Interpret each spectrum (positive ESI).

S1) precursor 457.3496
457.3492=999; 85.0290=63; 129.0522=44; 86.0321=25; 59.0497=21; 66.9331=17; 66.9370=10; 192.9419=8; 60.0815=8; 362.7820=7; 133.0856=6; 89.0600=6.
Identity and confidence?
Fragments with one fitting formula: 89.0600 C4H9O2+, 85.0290 C4H5O2+, 60.0815 C3H10N+, 59.0497 C3H7O+. It comes off at 1722 s.

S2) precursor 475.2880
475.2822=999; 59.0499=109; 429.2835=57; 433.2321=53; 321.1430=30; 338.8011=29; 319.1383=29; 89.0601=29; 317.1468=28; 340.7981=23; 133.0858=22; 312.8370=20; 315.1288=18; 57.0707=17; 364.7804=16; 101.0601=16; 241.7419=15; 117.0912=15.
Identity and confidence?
Mass differences fit CH2O2 to 429.2835. Fragments with one fitting formula: 117.0912 C6H13O2+, 101.0601 C5H9O2+, 89.0601 C4H9O2+, 59.0499 C3H7O+. It comes off at 1723 s.

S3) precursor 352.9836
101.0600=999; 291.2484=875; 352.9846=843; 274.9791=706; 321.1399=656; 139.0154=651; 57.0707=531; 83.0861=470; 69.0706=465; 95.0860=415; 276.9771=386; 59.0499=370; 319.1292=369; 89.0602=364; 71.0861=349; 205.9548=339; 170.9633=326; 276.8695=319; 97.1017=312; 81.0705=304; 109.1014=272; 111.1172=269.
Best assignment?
Fragments with one fitting formula: 111.1172 C8H15+, 109.1014 C8H13+, 101.0600 C5H9O2+, 97.1017 C7H13+, 95.0860 C7H11+, 89.0602 C4H9O2+, 83.0861 C6H11+, 81.0705 C6H9+, 71.0861 C5H11+, 69.0706 C5H9+, 59.0499 C3H7O+. It comes off at 1723 s.

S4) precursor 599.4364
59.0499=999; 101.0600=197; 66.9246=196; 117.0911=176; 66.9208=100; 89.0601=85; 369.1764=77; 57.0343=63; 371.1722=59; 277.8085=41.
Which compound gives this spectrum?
[M+H]+ of C30H62O11; a weak lead is CC(O)COC(C)COC(C)COC(C)COC(C)COCC(C)OCC(C)OCC(C)OCC(C)OCC(C)O or something close to it. Class: Organooxygen compounds. This scan alone may not settle the call. Confidence 0.51. It comes off at 1724 s.
Candidates for C30H62O11 [M+H]+, with the chance of each: PPG (10), CC(O)COC(C)COC(C)COC(C)COC(C)COC(C)COC(C)COC(C)COC(C)COC(C)CO: 30%; CC(O)COC(C)COC(C)COC(C)COC(C)COCC(C)OCC(C)OCC(C)OCC(C)OCC(C)O: 8%; something else: 62%
Assigned peaks: 117.0911 C6H13O2+; 101.0600 C5H9O2+; 89.0601 C4H9O2+; 59.0499 C3H7O+; 57.0343 C3H5O+

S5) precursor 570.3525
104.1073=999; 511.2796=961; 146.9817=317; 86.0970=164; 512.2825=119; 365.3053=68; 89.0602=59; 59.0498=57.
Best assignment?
Tentatively the lipid LPC 20:2 (C28H54NO7P, [M+Na]+). Confidence 0.54. It comes off at 1724 s.
Assigned peaks: 511.2796 C25H45NaO7P+ loss of C3H9N; 365.3053 C23H41O3+; 146.9817 C2H5NaO4P+; 104.1073 C5H14NO+; 86.0970 C5H12N+; 59.0498 C3H7O+

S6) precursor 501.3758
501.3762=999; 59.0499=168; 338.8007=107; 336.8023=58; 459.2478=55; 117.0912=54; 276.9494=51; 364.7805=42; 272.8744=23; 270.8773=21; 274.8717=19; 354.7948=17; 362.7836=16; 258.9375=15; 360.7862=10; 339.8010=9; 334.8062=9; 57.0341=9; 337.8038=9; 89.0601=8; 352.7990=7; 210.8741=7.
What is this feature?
Best ion formula, uncertain: C26H54NaO7+. Another ion of the same compound would help confirm this. It comes off at 1725 s.

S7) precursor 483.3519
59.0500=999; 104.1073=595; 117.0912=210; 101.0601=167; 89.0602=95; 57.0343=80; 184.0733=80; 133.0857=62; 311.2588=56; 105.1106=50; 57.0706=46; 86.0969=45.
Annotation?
[M+H]+ of C24H50O9; a weak lead is CC(O)COC(C)COC(C)COC(C)COCC(C)OCC(C)OCC(C)OCC(C)O or something close to it. Class: Organooxygen compounds. Confidence 0.50. It comes off at 1726 s.
Candidates for C24H50O9 [M+H]+, with the chance of each: PPG (8), CC(O)COC(C)COC(C)COC(C)COC(C)COC(C)COC(C)COC(C)CO: 30%; CC(O)COC(C)COC(C)COC(C)COCC(C)OCC(C)OCC(C)OCC(C)O: 9%; something else: 61%
Assigned peaks: 133.0857 C6H13O3+; 117.0912 C6H13O2+; 101.0601 C5H9O2+; 89.0602 C4H9O2+; 59.0500 C3H7O+; 57.0706 C4H9+; 57.0343 C3H5O+

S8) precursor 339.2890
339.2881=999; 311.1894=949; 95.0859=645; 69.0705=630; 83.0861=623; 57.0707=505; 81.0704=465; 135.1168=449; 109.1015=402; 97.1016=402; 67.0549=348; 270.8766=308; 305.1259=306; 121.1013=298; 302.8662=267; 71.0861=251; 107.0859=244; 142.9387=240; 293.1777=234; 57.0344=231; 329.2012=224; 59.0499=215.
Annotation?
Fragments with one fitting formula: 135.1168 C10H15+, 121.1013 C9H13+, 109.1015 C8H13+, 107.0859 C8H11+, 97.1016 C7H13+, 95.0859 C7H11+, 83.0861 C6H11+, 81.0704 C6H9+, 71.0861 C5H11+, 69.0705 C5H9+, 67.0549 C5H7+. It comes off at 1726 s.

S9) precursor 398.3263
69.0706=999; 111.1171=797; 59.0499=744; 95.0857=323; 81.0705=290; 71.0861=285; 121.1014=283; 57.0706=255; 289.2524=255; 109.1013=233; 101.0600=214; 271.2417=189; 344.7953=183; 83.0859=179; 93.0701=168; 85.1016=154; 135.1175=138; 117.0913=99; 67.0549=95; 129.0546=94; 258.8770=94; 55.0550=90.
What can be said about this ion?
Tentatively the lipid MG 20:3 (C23H40O4, [M+NH4]+). Confidence 0.66. It comes off at 1726 s.
Assigned peaks: 135.1175 C10H15+; 129.0546 C6H9O3+; 121.1014 C9H13+; 117.0913 C6H13O2+; 111.1171 C8H15+; 109.1013 C8H13+; 101.0600 C5H9O2+; 95.0857 C7H11+; 93.0701 C7H9+; 85.1016 C6H13+; 83.0859 C6H11+; 81.0705 C6H9+; 71.0861 C5H11+; 69.0706 C5H9+; 67.0549 C5H7+; 59.0499 C3H7O+; 57.0706 C4H9+; 55.0550 C4H7+

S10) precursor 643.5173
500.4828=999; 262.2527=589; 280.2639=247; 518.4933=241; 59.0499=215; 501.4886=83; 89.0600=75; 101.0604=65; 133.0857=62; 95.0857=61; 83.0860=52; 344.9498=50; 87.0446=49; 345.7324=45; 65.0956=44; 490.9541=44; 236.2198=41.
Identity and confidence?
[M+H]+ of C36H71N2O5P; a weak lead is CCCCCCCCCC=CCCC=CC(O)C(COP(=O)(O)CCN)NC(=O)CCCCCCCCCCCCCCC or something close to it. Class: Sphingolipids. Confidence 0.52. It comes off at 1727 s.
Candidates for C36H71N2O5P [M+H]+, with the chance of each: CCCCCCCCCC=CCCC=CC(O)C(COP(=O)(O)CCN)NC(=O)CCCCCCCCCCCCCCC: 37%; something else: 63%
Assigned peaks: 518.4933 C34H64NO2+; 500.4828 C34H62NO+; 280.2639 C18H34NO+; 101.0604 C5H9O2+; 95.0857 C7H11+; 87.0446 C4H7O2+; 83.0860 C6H11+; 59.0499 C3H7O+

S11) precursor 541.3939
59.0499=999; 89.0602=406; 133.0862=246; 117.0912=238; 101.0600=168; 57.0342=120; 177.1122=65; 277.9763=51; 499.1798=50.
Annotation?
Tentatively PPG (9), CC(O)COC(C)COC(C)COC(C)COC(C)COC(C)COC(C)COC(C)COC(C)CO (C27H56O10, [M+H]+). Class: Organooxygen compounds. Confidence 0.50. It comes off at 1727 s.
Candidates for C27H56O10 [M+H]+, with the chance of each: PPG (9), CC(O)COC(C)COC(C)COC(C)COC(C)COC(C)COC(C)COC(C)COC(C)CO: 50%; something else: 50%
Assigned peaks: 177.1122 C8H17O4+; 133.0862 C6H13O3+; 117.0912 C6H13O2+; 101.0600 C5H9O2+; 89.0602 C4H9O2+; 59.0499 C3H7O+; 57.0342 C3H5O+

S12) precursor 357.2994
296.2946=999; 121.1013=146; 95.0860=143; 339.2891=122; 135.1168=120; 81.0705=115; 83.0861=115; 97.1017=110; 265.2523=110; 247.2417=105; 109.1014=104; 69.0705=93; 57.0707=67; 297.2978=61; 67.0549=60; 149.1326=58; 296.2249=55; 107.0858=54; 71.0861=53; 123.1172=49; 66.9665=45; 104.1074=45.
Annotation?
The ion is C21H41O4+. It comes off at 1728 s.

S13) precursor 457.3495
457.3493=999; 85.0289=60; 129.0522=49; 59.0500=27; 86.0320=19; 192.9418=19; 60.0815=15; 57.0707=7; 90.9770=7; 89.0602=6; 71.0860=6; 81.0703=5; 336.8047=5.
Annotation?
Fragments with one fitting formula: 89.0602 C4H9O2+, 85.0289 C4H5O2+, 81.0703 C6H9+, 71.0860 C5H11+, 60.0815 C3H10N+. It comes off at 1728 s.

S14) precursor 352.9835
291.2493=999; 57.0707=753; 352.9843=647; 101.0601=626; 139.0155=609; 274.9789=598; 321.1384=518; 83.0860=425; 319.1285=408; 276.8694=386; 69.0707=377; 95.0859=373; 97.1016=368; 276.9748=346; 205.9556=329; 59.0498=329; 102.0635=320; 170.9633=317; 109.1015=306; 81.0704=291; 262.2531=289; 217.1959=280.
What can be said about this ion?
Fragments with one fitting formula: 109.1015 C8H13+, 101.0601 C5H9O2+, 97.1016 C7H13+, 95.0859 C7H11+, 83.0860 C6H11+, 81.0704 C6H9+, 59.0498 C3H7O+. It comes off at 1729 s.

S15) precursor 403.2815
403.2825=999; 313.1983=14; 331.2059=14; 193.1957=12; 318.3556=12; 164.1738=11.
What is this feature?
The ion is C23H40NaO4+. Another ion of the same compound would help confirm this. It comes off at 1729 s.

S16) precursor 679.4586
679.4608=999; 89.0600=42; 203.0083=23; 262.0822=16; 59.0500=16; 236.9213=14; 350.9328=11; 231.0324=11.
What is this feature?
Tentatively PPG (11), CC(O)COC(C)COC(C)COC(C)COC(C)COC(C)COC(C)COC(C)COC(C)COC(C)COC(C)CO (C33H68O12, [M+Na]+). Another ion of the same compound would help confirm this. Confidence 0.69. It comes off at 1730 s.
Assigned peaks: 679.4608 C33H68NaO12+ (precursor); 89.0600 C4H9O2+; 59.0500 C3H7O+

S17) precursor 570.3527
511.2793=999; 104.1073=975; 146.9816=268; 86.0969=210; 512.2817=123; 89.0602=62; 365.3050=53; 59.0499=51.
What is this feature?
The ion is C28H54NNaO7P+. Class: Glycerophospholipids. Confidence 0.98. It comes off at 1731 s.
Assigned peaks: 146.9816 C2H5NaO4P+; 104.1073 C5H14NO+; 86.0969 C5H12N+; 59.0499 C3H7O+

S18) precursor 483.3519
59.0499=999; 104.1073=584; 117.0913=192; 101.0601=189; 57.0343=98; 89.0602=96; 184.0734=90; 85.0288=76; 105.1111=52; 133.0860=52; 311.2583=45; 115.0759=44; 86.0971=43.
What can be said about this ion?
[M+H]+ of C24H50O9; a weak lead is CC(O)COC(C)COC(C)COC(C)COCC(C)OCC(C)OCC(C)OCC(C)O or something close to it. Class: Organooxygen compounds. Confidence 0.50. It comes off at 1732 s.
Candidates for C24H50O9 [M+H]+, with the chance of each: PPG (8), CC(O)COC(C)COC(C)COC(C)COC(C)COC(C)COC(C)COC(C)CO: 30%; CC(O)COC(C)COC(C)COC(C)COCC(C)OCC(C)OCC(C)OCC(C)O: 9%; something else: 61%
Assigned peaks: 133.0860 C6H13O3+; 117.0913 C6H13O2+; 115.0759 C6H11O2+; 101.0601 C5H9O2+; 89.0602 C4H9O2+; 85.0288 C4H5O2+; 59.0499 C3H7O+; 57.0343 C3H5O+

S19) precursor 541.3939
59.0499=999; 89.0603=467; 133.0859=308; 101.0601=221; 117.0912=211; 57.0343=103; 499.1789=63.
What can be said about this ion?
Tentatively PPG (9), CC(O)COC(C)COC(C)COC(C)COC(C)COC(C)COC(C)COC(C)COC(C)CO (C27H56O10, [M+H]+). Class: Organooxygen compounds. Confidence 0.50. It comes off at 1733 s.
Candidates for C27H56O10 [M+H]+, with the chance of each: PPG (9), CC(O)COC(C)COC(C)COC(C)COC(C)COC(C)COC(C)COC(C)COC(C)CO: 50%; something else: 50%
Assigned peaks: 133.0859 C6H13O3+; 117.0912 C6H13O2+; 101.0601 C5H9O2+; 89.0603 C4H9O2+; 59.0499 C3H7O+; 57.0343 C3H5O+

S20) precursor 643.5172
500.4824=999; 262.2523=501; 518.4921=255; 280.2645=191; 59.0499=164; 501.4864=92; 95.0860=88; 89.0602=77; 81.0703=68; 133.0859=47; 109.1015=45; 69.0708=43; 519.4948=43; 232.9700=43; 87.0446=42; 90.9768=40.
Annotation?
The ion is C36H72N2O5P+. It comes off at 1734 s.

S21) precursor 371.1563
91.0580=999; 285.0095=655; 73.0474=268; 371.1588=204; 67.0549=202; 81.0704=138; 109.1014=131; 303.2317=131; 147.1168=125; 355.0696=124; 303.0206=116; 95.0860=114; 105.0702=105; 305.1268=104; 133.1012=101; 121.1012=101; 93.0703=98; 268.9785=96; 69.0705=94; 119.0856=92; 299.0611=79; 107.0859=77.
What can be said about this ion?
Fragments with one fitting formula: 147.1168 C11H15+, 133.1012 C10H13+, 121.1012 C9H13+, 119.0856 C9H11+, 109.1014 C8H13+, 107.0859 C8H11+, 105.0702 C8H9+, 95.0860 C7H11+, 93.0703 C7H9+, 81.0704 C6H9+, 69.0705 C5H9+, 67.0549 C5H7+. It comes off at 1734 s.

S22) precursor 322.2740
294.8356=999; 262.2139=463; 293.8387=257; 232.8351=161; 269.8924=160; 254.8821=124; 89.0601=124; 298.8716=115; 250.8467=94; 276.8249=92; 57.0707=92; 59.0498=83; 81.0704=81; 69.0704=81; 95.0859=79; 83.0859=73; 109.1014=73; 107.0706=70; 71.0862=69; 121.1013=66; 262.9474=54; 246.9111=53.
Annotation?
Likely formula C20H32O2 ([M+NH4]+, ion C20H36NO2+). Some main peaks are unassigned, so the spectrum may be mixed. It comes off at 1734 s.

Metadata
Organism: Vulcanidas insolatus
Acquired on: Q Exactive
Preparation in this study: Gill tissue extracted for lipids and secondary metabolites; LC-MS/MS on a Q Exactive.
Material: gill tissue
Title: Bathymodiolus comp
Repository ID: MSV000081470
